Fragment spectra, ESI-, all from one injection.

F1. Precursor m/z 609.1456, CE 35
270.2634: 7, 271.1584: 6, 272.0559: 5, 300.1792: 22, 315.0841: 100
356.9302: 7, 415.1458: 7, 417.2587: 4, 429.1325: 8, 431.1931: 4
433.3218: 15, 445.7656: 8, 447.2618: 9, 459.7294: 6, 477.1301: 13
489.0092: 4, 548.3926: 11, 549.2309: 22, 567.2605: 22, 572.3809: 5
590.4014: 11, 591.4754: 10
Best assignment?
The ion is C27H29O16-. Much of the strong signal is not assigned to this ion. Eluted at 47.7 min.

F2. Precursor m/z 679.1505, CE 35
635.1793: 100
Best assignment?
Ion formula probably C30H31O18-. This scan alone may not settle the call. Much of the strong signal is not assigned to this ion. Eluted at 49.3 min.

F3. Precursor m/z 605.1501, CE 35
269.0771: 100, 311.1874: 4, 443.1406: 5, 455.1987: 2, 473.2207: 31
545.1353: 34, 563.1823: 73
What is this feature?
Ion formula probably C28H29O15-. This scan alone may not settle the call. Much of the strong signal is not assigned to this ion. Eluted at 48.5 min.

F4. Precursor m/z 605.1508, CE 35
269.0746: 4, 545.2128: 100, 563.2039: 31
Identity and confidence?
Ion formula probably C28H29O15-. This scan alone may not settle the call. Much of the strong signal is not assigned to this ion. Eluted at 47.4 min.

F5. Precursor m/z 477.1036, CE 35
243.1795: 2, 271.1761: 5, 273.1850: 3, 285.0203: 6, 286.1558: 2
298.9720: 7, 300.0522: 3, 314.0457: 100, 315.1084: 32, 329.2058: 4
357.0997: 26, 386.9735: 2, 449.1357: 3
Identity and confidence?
Ion formula probably C22H21O12-. Eluted at 47.7 min.

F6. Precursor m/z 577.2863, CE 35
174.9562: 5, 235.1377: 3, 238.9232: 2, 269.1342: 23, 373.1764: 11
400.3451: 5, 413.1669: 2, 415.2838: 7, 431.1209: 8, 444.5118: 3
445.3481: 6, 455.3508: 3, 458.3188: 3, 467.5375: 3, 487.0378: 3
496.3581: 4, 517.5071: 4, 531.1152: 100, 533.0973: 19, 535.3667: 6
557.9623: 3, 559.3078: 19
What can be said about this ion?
Ion formula probably C27H45O13-. Much of the strong signal is not assigned to this ion. Eluted at 47.7 min.

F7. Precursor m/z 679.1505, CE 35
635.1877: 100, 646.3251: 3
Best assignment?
Ion formula probably C30H31O18-. This scan alone may not settle the call. Much of the strong signal is not assigned to this ion. Eluted at 49.4 min.

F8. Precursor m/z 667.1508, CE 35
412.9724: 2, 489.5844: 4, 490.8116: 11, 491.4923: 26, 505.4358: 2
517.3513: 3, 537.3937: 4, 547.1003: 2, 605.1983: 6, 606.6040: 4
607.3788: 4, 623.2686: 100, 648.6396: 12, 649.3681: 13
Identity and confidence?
Ion formula probably C29H31O18-. Much of the strong signal is not assigned to this ion. Eluted at 47.6 min.

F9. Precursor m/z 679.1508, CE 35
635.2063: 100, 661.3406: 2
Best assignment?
The ion is C30H31O18-. This scan alone may not settle the call. Much of the strong signal is not assigned to this ion. Eluted at 48.8 min.

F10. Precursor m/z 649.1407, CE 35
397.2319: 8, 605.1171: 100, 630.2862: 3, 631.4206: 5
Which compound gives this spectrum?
Ion formula probably C29H29O17-. Another ion of the same compound would help confirm this. Estimated probability 0.74. Eluted at 47.9 min.
Peak assignments: 605.1171 C27H25O16-

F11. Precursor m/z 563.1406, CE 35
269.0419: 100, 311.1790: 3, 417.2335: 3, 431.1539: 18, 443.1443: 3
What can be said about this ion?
The ion is C26H27O14-. This scan alone may not settle the call. Eluted at 48.0 min.

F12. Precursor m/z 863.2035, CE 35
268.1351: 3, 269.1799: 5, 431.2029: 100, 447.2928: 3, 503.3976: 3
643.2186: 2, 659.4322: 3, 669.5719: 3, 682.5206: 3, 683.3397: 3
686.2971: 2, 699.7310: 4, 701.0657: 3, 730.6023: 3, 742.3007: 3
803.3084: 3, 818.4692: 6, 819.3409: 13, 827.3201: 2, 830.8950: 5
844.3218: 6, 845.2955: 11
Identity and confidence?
Ion formula probably C42H39O20-. Estimated probability 0.81. Eluted at 47.8 min.
Peak assignments: 431.2029 C31H27O2-

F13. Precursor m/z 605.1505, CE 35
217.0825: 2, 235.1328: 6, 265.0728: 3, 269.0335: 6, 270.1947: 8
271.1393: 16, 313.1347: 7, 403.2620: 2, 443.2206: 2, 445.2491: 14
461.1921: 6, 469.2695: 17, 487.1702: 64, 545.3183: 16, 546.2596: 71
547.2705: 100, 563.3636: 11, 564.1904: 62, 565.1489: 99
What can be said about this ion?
Ion formula probably C28H29O15-. This scan alone may not settle the call. Much of the strong signal is not assigned to this ion. Eluted at 48.1 min.

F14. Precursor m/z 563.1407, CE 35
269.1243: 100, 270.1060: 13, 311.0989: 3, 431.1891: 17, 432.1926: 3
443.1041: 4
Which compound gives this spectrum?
Ion formula probably C26H27O14-. Another ion of the same compound would help confirm this. Eluted at 47.7 min.

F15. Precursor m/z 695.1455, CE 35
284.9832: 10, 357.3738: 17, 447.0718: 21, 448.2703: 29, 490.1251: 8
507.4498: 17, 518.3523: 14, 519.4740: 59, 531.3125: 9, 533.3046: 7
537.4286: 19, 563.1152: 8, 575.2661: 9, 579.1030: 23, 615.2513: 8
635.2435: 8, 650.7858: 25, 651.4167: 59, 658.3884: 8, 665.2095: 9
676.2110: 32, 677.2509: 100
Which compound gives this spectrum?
Ion formula probably C30H31O19-. This scan alone may not settle the call. Much of the strong signal is not assigned to this ion. Eluted at 47.7 min.

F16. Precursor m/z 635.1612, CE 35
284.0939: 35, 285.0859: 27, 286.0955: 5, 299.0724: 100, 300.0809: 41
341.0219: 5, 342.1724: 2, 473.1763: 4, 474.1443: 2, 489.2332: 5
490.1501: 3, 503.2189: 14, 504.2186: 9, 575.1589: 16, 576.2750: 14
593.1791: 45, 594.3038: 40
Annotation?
Ion formula probably C29H31O16-. Much of the strong signal is not assigned to this ion. Eluted at 48.9 min.

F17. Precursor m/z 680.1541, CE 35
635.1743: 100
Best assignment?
Ion formula probably C30H31O18-. The selected precursor is its M+1 isotope peak. Eluted at 48.9 min.

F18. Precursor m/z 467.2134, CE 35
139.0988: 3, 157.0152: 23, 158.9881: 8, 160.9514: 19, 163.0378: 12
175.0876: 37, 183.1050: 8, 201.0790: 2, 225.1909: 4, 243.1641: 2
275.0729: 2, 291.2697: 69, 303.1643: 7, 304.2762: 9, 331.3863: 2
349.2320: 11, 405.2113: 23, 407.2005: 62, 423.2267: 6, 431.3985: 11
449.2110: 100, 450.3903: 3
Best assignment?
Ion formula probably C20H35O12-. This scan alone may not settle the call. Much of the strong signal is not assigned to this ion. Eluted at 48.0 min.

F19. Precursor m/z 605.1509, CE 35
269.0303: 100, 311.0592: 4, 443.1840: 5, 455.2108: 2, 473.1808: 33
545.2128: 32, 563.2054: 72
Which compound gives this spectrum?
Ion formula probably C28H29O15-. This scan alone may not settle the call. Estimated probability 0.77. Eluted at 49.0 min.
Peak assignments: 269.0303 C11H9O8-; 473.1808 C25H29O9-
Chance of each structure for C28H32O16 [M-H-H2O]-: isorhamnetin-3-O-rutinoside, COc1cc(-c2oc3cc(O)cc(O)c3c(=O)c2OC2OC(COC3OC(C)C(O)C(O)C3O)C(O)C(O)C2O)ccc1O (0.11); other (0.89)

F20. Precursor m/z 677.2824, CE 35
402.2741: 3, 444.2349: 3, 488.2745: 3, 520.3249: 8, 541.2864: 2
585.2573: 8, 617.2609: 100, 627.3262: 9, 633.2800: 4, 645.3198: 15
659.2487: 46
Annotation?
Neutral losses: C2H4O2 to 617.2609. Eluted at 48.0 min.

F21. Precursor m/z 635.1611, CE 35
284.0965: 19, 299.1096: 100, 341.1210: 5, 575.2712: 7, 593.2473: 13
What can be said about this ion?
Ion formula probably C29H31O16-. This scan alone may not settle the call. Eluted at 49.3 min.

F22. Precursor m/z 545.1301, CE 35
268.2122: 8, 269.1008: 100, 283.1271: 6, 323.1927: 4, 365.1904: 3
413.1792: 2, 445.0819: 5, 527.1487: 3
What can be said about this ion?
Ion formula probably C26H25O13-. Another ion of the same compound would help confirm this. Eluted at 47.5 min.

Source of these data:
Listed for the study as a whole: Petroselinum crispum, blank sample
Mass spectrometer: LTQ-FT (Thermo Fisher Scientific)
This injection: cultivar: Paramount; tissue: shoot; treatment: greenhouse grown; organism: Petroselinum crispum
Dataset: LC-MS analysis of parsley
